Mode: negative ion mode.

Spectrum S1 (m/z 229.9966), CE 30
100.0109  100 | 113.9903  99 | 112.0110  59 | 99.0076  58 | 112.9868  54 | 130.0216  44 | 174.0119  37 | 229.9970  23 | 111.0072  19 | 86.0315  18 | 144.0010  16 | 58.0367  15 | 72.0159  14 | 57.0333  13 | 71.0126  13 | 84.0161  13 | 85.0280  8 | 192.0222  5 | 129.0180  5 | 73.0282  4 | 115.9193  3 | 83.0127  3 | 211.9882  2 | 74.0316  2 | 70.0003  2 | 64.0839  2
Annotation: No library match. Formula: undetermined. RT = 4.6 min

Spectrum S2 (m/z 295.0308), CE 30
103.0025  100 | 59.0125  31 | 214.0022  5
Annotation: Tentative composition C9H11O11-. RT = 4.7 min.
Fragment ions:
59.0125 C2H3O2-
103.0025 C3H3O4-
Chance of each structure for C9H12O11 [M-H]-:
O=COC1OC(OC(C(=O)O)C(=O)O)C(O)C(O)C1O: 7%
O=C1OC(O)(CO)C(=O)OC(O)(CO)C(=O)OC1CO: 7%
none of these: 86%

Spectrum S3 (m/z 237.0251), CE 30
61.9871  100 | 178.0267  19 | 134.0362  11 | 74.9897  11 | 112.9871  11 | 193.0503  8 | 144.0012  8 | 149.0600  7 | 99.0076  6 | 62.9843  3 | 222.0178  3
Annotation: Composition C7H9O9-; not identified further. Another ion of the same compound would help confirm this. Some main peaks are unassigned, so the spectrum may be mixed. RT = 4.7 min

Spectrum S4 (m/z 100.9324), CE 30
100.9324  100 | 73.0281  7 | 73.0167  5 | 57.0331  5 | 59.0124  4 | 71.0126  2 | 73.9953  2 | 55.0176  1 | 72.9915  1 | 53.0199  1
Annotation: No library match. Formula: undetermined. RT = 4.7 min

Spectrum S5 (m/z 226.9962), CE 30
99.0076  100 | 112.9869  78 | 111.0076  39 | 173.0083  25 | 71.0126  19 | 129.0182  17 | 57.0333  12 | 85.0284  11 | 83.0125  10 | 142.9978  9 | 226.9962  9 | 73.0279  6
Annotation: Likely formula C6H9ClO7 ([M-H]-, ion C6H8ClO7-). RT = 4.7 min.
Fragment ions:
57.0333 C3H5O-
71.0126 C3H3O2-
73.0279 C3H5O2-
83.0125 C4H3O2-
85.0284 C4H5O2-
99.0076 C4H3O3-
111.0076 C5H3O3-
112.9869 C4HO4-
129.0182 C5H5O4-
142.9978 C5H3O5-
173.0083 C6H5O6-
226.9962 C6H8ClO7- precursor
Chance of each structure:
O=C1OC(C(O)CO)C2(O)OC12O as [M+Cl]-: 8%
5-[(1S)-1,2-dihydroxyethyl]-4-hydroperoxyoxolane-2,3-dione, O=C1OC(C(O)CO)C(OO)C1=O as [M+Cl]-: 7%
5-[(1S)-1,2-dihydroxyethyl]-3,3-dihydroxyoxolane-2,4-dione, O=C1OC(C(O)CO)C(=O)C1(O)O as [M+Cl]-: 6%
O=C(O)C(O)C(O)C(Cl)C(O)C(=O)O as [M-H]- (in silico): 4%
none of these: 75%

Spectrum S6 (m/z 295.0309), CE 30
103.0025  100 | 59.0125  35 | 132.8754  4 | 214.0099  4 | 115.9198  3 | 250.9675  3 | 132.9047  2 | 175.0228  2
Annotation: Tentative composition C9H11O11-. A better scan would help confirm this. RT = 4.7 min.
Fragment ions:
59.0125 C2H3O2-
103.0025 C3H3O4-

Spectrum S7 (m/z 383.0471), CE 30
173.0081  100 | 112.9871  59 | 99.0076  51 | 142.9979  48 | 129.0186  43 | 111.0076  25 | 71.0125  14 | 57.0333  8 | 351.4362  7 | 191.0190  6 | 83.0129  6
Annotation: Tentative composition C12H15O14-. RT = 4.7 min.
Fragment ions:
57.0333 C3H5O-
71.0125 C3H3O2-
83.0129 C4H3O2-
99.0076 C4H3O3-
111.0076 C5H3O3-
112.9871 C4HO4-
129.0186 C5H5O4-
142.9979 C5H3O5-
173.0081 C6H5O6-
191.0190 C6H7O7-
Chance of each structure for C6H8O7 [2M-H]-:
5-[(1S)-1,2-dihydroxyethyl]-3,4,5-trihydroxyfuran-2-one, O=C1OC(O)(C(O)CO)C(O)=C1O: 19%
5-[(1S)-1,2-dihydroxyethyl]-3,3-dihydroxyoxolane-2,4-dione, O=C1OC(C(O)CO)C(=O)C1(O)O: 15%
1-(hydroxymethyl)ethane-1,1,2-tricarboxylic acid, O=C(O)CC(CO)(C(=O)O)C(=O)O: 5%
none of these: 61%

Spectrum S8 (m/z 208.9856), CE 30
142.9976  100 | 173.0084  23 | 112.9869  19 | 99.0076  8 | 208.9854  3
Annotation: [M+Cl]- of C6H6O6; best candidate, uncertain: Dehydroascorbic acid, O=C1OC(C(O)CO)C(=O)C1=O. RT = 4.7 min.
Fragment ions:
99.0076 C4H3O3-
112.9869 C4HO4-
142.9976 C5H3O5-
173.0084 C6H5O6-
208.9854 C6H6ClO6- precursor
Chance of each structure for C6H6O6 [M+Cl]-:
Dehydroascorbic acid, O=C1OC(C(O)CO)C(=O)C1=O: 53%
none of these: 47%

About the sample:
Organism or sample type: Arabidopsis thaliana
Mass spectrometer: Thermo Q Exactive HF hybrid Orbitrap
Sample: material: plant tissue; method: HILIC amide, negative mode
Study: Arabidopsis Nit1 knockout metabolomics
